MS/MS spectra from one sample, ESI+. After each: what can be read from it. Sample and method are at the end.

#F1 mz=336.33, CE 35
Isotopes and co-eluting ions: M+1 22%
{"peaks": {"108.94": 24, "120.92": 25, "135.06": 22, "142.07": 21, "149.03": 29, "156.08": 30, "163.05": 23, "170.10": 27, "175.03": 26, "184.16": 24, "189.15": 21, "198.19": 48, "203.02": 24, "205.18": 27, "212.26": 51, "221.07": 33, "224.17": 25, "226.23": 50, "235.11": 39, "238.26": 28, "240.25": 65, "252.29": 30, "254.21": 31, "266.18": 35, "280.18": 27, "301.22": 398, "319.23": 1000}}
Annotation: Ion formula probably C22H42NO+. The call may need more than this one scan. It comes off at 101.6 min.

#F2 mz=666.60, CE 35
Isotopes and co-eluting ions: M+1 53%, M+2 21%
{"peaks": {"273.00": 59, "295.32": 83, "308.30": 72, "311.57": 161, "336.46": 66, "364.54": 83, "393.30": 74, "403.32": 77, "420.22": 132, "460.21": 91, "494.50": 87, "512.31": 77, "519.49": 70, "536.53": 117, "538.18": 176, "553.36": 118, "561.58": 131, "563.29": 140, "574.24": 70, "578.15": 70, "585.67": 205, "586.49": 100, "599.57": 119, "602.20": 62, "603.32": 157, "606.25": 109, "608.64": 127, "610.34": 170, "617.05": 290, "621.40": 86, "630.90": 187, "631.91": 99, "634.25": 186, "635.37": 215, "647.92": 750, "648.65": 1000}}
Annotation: Ion formula probably C41H80NO5+. The call may need more than this one scan. It comes off at 101.8 min.

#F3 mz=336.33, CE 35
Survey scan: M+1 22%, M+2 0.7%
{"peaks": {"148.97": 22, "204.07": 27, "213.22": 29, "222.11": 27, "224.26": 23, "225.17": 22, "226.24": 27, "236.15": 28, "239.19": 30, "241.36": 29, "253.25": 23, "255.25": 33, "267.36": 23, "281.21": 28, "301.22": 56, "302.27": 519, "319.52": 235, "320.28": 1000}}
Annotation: Ion formula probably C22H42NO+. The call may need more than this one scan. It comes off at 101.8 min.

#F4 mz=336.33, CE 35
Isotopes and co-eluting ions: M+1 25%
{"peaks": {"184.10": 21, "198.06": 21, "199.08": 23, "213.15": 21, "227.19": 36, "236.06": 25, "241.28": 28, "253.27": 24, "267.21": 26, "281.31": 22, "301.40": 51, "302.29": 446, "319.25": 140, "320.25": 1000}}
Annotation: Ion formula probably C22H42NO+. The call may need more than this one scan. It comes off at 101.7 min.

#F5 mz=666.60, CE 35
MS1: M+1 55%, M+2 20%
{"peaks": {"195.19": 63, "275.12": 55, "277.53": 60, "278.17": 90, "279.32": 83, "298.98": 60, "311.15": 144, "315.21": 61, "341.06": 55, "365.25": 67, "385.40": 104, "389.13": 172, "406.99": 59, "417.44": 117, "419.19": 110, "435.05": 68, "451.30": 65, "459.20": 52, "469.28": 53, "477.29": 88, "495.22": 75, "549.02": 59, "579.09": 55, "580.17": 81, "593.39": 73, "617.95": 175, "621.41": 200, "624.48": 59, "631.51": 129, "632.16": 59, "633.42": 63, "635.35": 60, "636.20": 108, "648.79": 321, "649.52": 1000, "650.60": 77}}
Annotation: Ion formula probably C41H80NO5+. The call may need more than this one scan. It comes off at 101.9 min.

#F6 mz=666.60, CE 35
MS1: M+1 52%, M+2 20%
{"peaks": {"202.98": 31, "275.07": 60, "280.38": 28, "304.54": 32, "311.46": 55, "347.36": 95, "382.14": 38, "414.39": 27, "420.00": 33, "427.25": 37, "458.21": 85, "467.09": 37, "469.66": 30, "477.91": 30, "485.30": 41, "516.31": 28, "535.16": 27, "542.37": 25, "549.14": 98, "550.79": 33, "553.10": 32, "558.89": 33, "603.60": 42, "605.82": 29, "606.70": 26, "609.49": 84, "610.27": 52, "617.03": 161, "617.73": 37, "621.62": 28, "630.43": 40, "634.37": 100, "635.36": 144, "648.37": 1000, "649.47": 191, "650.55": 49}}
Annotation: Ion formula probably C41H80NO5+. The call may need more than this one scan. It comes off at 101.8 min.

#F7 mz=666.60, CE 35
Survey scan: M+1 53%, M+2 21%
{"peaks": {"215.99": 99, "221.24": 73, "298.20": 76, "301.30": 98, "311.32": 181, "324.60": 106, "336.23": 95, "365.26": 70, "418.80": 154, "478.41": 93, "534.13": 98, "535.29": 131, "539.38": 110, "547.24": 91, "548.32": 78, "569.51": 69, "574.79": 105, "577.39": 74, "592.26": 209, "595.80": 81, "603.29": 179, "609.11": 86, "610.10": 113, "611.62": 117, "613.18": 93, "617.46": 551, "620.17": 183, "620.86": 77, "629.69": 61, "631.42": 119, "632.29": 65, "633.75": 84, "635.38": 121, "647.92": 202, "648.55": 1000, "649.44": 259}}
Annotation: Ion formula probably C41H80NO5+. The call may need more than this one scan. It comes off at 101.3 min.

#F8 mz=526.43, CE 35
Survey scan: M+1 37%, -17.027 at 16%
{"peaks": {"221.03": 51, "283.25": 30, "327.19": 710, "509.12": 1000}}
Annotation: Ion formula probably C27H60NO8+. The call may need more than this one scan. It comes off at 101.7 min.

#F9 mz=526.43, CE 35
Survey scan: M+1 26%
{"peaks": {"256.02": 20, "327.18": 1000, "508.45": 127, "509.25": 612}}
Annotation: Ion formula probably C27H60NO8+. The call may need more than this one scan. It comes off at 101.7 min.

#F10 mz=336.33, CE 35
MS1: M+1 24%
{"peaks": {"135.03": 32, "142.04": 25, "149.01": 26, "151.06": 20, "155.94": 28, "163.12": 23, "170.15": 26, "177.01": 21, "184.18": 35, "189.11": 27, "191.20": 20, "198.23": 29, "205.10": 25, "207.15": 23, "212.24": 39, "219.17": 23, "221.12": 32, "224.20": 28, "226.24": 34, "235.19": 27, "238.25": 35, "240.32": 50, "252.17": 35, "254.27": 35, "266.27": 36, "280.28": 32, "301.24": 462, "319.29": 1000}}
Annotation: Ion formula probably C22H42NO+. The call may need more than this one scan. It comes off at 101.6 min.

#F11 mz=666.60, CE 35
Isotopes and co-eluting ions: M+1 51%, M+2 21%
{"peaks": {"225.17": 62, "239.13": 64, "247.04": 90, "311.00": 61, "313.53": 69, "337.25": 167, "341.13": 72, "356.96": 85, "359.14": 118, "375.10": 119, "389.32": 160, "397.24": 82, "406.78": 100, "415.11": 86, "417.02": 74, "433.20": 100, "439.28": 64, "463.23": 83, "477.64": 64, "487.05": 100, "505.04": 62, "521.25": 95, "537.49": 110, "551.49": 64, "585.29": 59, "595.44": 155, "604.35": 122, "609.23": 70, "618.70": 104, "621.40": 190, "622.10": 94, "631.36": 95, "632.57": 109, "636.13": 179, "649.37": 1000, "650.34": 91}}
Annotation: Ion formula probably C41H80NO5+. The call may need more than this one scan. It comes off at 101.4 min.

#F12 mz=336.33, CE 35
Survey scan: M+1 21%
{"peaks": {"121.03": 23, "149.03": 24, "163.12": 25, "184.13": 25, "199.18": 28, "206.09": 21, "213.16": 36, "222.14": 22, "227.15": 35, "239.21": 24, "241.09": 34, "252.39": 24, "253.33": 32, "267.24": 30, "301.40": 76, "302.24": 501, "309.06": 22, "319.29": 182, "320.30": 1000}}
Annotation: Ion formula probably C22H42NO+. The call may need more than this one scan. It comes off at 101.7 min.

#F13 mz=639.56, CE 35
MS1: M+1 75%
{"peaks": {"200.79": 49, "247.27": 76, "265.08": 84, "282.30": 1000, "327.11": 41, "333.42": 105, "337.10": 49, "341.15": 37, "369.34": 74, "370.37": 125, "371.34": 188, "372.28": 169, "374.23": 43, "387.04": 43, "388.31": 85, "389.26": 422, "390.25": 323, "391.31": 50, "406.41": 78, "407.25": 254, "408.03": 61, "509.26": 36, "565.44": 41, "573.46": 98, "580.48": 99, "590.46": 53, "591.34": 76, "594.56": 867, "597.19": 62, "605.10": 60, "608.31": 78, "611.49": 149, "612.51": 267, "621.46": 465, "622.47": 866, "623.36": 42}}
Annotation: Ion formula probably C39H75O6+. The call may need more than this one scan. It comes off at 101.5 min.

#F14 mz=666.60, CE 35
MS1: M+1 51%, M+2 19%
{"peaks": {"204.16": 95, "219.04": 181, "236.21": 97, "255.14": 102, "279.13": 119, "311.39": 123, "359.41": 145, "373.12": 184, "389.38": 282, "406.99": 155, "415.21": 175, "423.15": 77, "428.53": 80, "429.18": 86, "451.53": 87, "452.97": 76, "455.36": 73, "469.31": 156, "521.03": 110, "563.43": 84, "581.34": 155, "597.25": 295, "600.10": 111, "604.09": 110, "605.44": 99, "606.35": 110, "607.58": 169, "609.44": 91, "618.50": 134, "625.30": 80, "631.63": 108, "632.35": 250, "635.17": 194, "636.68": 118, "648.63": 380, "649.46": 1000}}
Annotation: Ion formula probably C41H80NO5+. The call may need more than this one scan. It comes off at 101.5 min.

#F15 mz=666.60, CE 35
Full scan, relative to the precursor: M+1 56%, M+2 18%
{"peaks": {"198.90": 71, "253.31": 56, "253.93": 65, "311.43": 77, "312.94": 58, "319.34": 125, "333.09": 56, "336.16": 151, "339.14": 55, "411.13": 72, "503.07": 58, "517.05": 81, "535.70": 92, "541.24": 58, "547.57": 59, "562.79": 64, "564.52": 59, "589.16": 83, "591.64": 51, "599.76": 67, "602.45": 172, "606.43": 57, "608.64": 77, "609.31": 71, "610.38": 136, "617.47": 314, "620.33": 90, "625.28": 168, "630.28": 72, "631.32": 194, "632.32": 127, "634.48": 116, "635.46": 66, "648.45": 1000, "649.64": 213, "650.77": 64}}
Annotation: Ion formula probably C41H80NO5+. The call may need more than this one scan. It comes off at 101.3 min.

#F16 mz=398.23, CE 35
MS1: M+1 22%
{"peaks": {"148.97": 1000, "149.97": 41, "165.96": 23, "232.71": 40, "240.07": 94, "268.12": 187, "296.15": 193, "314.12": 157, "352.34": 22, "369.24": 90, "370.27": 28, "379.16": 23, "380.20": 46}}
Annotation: Ion formula probably C24H32NO4+. The call may need more than this one scan. It comes off at 101.5 min.

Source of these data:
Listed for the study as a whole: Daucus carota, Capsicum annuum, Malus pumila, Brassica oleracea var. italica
Instrument: LTQ-FT (Thermo Fisher Scientific)
Sample metadata: tissue: shoot; isolate: KDRI2022_SE62_KP005; organism: Brassica rapa var. pekinensis
Study: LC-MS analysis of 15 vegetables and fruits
